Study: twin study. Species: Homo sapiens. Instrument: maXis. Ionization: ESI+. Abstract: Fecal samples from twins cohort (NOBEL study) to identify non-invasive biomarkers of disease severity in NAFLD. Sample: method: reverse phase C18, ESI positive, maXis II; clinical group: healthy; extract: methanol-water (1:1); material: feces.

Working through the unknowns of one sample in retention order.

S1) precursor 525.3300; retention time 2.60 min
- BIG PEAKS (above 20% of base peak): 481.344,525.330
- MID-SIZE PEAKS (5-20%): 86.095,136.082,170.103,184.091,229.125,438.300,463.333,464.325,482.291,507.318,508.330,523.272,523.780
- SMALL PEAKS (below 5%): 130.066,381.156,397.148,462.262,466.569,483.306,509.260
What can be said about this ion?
Mass differences fit H2O to 507.318. Fragments with one fitting formula: 170.103 C6H12N5O+.

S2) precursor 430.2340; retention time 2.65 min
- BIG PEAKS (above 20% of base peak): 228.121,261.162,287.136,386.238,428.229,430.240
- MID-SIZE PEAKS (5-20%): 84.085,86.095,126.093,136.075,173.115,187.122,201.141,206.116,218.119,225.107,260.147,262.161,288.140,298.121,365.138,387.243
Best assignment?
Tentative composition C23H32N3O5+. This scan alone may not settle the call.

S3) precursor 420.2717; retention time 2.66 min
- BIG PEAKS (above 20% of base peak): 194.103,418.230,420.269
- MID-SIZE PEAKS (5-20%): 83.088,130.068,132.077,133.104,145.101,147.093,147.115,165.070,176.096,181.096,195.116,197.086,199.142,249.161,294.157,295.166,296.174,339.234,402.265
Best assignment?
Fragments with one fitting formula: 145.101 C11H13+.

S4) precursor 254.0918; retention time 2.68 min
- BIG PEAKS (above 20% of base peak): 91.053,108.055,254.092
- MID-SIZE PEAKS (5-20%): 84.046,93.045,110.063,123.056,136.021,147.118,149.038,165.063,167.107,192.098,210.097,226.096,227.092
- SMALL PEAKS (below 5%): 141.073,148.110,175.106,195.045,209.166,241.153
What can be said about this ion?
Mass differences fit CO to 226.096. Fragments with one fitting formula: 108.055 C5H6N3+, 93.045 C5H5N2+.

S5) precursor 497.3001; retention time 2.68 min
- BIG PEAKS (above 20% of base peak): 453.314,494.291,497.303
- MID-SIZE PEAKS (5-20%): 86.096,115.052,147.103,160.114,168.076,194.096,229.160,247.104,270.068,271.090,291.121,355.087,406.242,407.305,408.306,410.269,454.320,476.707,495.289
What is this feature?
Fragments with one fitting formula: 168.076 C7H10N3O2+, 86.096 C5H12N+.

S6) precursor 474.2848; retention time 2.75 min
- BIG PEAKS (above 20% of base peak): 114.055 [C5H8NO2+],474.286 [precursor]
- MID-SIZE PEAKS (5-20%): 428.281 [C26H38NO4+]
- SMALL PEAKS (below 5%): 96.042,115.056,116.070 [C5H10NO2+],126.093,127.096,166.087,182.081,210.109,290.171,315.233 [C21H31O2+],343.228 [C22H31O3+],382.274,410.290,428.210,429.281,458.245,471.294,471.329,472.297
What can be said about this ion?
Likely formula C27H39NO6 ([M+H]+, ion C27H40NO6+).
Candidates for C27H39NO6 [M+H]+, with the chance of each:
0.22 CC12COC(COc3ccccc3)OC1CCC1(C)C(CC(=O)N3CCOCC3)C(O)CCC21
0.19 CC12COC(COc3ccccc3)OC1CCC1(C)C(CC(=O)N3CCC(O)C3)C(O)CCC21
0.06 COc1ccc(C2OCC3(C)C(CCC4(C)C(CC(=O)N5CCOCC5)C(O)CCC34)O2)cc1
0.05 COc1ccc(C2OCC3(C)C(CCC4(C)C(CC(=O)N5CCC(O)C5)C(O)CCC34)O2)cc1
0.48 other

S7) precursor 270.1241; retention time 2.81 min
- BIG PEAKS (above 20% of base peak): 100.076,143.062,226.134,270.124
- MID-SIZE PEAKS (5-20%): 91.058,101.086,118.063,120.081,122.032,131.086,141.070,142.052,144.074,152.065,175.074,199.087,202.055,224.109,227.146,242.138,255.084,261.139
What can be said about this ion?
Mass differences fit CO2 to 226.134. Fragments with one fitting formula: 141.070 C11H9+, 131.086 C10H11+, 120.081 C8H10N+, 100.076 C5H10NO+.

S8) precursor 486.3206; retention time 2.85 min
- BIG PEAKS (above 20% of base peak): 82.065 [C5H8N+],128.070 [C6H10NO2+],486.322 [precursor]
- MID-SIZE PEAKS (5-20%): 130.086 [C6H12NO2+],442.289,444.314
- SMALL PEAKS (below 5%): 88.039,119.082,138.093,159.116,196.111,196.131,208.132 [C12H18NO2+],209.138,222.151,331.136,343.232,347.122,396.286,468.314,483.305,484.310
Best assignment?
Tentative composition C29H44NO5+.
